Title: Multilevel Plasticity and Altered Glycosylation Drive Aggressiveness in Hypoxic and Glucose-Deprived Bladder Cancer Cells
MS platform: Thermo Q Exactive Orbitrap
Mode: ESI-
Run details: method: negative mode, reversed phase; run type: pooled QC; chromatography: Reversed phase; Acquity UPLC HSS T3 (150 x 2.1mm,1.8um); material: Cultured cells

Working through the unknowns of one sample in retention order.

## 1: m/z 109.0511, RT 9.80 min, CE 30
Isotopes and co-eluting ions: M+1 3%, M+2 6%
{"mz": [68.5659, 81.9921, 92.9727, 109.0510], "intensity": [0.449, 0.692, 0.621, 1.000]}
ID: Best ion formula, uncertain: C3H9O4-. A better scan would help confirm this. Some main peaks are unassigned, so the spectrum may be mixed.

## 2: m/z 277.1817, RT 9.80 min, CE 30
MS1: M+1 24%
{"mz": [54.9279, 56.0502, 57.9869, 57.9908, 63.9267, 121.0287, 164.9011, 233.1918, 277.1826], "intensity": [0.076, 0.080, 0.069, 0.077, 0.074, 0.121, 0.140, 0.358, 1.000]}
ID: Best ion formula, uncertain: C17H25O3-. A better scan would help confirm this.

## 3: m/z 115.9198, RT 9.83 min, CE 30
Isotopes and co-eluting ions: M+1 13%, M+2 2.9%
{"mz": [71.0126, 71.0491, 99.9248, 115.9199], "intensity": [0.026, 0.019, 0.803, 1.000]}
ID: Reads as inorganic or metal-containing ion.

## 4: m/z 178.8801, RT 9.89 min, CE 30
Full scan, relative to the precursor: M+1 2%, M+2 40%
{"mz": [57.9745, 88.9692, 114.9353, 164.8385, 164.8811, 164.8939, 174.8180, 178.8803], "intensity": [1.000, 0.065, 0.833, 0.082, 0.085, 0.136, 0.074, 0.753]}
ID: Reads as inorganic or metal-containing ion. A better scan would help confirm this.

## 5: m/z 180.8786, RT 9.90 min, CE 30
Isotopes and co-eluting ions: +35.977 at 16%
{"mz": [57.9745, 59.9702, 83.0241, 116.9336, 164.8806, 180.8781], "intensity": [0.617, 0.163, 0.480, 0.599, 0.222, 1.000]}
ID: Reads as inorganic or metal-containing ion.

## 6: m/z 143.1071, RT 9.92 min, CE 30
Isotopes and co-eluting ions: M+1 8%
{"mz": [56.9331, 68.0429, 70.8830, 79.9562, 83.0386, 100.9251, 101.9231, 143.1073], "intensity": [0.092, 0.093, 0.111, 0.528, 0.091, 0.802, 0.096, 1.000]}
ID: Reads as inorganic or metal-containing ion.

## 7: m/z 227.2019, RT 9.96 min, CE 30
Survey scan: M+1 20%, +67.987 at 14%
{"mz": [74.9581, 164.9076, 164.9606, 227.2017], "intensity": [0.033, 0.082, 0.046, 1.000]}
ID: Best ion formula, uncertain: C14H27O2-.

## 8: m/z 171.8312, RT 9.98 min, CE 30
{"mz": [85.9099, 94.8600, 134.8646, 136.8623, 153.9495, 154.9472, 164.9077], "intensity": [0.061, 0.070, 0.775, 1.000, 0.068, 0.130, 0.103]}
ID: Reads as inorganic or metal-containing ion. A better scan would help confirm this. The spectrum may be mixed.

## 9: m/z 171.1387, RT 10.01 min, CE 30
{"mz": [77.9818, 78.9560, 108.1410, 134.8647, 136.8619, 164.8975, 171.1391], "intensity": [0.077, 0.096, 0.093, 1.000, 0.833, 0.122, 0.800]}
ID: Best ion formula, uncertain: C10H19O2-. Some main peaks are unassigned, so the spectrum may be mixed. The spectrum may be mixed.

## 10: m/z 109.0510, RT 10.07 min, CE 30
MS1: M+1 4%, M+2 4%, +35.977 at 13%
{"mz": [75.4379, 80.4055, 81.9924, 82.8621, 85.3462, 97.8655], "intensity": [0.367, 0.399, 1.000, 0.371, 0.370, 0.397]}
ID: Best ion formula, uncertain: C3H9O4-. A better scan would help confirm this. Some main peaks are unassigned, so the spectrum may be mixed.

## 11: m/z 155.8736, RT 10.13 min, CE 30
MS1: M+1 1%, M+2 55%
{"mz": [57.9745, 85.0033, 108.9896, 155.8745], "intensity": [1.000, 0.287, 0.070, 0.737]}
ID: Reads as inorganic or metal-containing ion. A better scan would help confirm this.

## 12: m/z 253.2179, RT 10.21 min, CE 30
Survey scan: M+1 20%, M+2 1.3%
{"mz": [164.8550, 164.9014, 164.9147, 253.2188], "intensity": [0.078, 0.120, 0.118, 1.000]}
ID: Best ion formula, uncertain: C16H29O2-.

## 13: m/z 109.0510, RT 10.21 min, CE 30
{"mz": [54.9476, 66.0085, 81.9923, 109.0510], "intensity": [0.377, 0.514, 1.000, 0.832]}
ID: Best ion formula, uncertain: C3H9O4-. A better scan would help confirm this. Some main peaks are unassigned, so the spectrum may be mixed. The spectrum may be mixed.

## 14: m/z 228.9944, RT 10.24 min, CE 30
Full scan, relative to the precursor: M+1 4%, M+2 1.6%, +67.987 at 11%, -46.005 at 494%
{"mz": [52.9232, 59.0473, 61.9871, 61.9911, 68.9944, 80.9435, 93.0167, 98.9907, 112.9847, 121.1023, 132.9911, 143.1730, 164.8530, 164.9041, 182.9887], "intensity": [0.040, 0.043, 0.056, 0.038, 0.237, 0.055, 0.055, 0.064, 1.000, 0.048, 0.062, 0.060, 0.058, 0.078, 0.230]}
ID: Best ion formula, uncertain: C4H3F6O4-. A better scan would help confirm this.

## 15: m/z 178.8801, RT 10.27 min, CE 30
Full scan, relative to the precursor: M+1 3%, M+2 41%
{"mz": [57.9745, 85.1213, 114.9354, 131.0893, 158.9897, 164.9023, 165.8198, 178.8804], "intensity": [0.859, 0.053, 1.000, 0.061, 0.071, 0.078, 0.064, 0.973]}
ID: Reads as inorganic or metal-containing ion.

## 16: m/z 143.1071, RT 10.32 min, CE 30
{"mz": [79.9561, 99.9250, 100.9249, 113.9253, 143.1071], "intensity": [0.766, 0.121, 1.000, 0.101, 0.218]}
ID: Reads as inorganic or metal-containing ion. The spectrum may be mixed.

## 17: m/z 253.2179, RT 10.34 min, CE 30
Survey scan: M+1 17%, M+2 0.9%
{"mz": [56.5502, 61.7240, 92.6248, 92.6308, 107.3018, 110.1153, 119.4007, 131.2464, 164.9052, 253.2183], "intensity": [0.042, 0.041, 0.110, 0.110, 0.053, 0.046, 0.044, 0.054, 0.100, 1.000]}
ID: Ion formula C16H29O2-; adduct and structure open. A better scan would help confirm this.

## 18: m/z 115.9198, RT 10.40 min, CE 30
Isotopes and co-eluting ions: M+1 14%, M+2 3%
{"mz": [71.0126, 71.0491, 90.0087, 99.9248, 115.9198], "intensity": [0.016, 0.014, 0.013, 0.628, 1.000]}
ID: Reads as inorganic or metal-containing ion.

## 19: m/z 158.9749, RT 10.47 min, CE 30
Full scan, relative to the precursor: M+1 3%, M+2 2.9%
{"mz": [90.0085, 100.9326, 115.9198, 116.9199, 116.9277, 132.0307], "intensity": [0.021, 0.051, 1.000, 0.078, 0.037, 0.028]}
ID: Reads as inorganic or metal-containing ion.

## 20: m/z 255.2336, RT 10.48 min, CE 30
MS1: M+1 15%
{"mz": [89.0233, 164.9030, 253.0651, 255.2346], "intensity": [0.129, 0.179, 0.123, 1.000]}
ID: Best ion formula, uncertain: C16H31O2-.

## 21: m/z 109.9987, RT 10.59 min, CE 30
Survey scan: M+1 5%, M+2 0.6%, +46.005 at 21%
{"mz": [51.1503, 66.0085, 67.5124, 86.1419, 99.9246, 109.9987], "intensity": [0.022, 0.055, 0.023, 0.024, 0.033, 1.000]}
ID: Reads as inorganic or metal-containing ion. A better scan would help confirm this.

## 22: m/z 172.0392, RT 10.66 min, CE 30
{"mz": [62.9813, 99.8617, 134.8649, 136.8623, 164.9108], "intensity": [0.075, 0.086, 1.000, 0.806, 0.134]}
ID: Reads as inorganic or metal-containing ion. A better scan would help confirm this. The spectrum may be mixed.

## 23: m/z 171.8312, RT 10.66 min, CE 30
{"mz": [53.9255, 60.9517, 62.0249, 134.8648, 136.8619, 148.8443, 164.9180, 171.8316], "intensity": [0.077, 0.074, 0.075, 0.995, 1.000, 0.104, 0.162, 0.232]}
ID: Reads as inorganic or metal-containing ion. The spectrum may be mixed.

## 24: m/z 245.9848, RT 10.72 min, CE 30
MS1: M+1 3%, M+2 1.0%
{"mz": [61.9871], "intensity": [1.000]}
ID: Reads as inorganic or metal-containing ion. A better scan would help confirm this.

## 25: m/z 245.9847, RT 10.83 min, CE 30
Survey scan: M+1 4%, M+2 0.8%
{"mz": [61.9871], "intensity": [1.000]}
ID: Reads as inorganic or metal-containing ion.
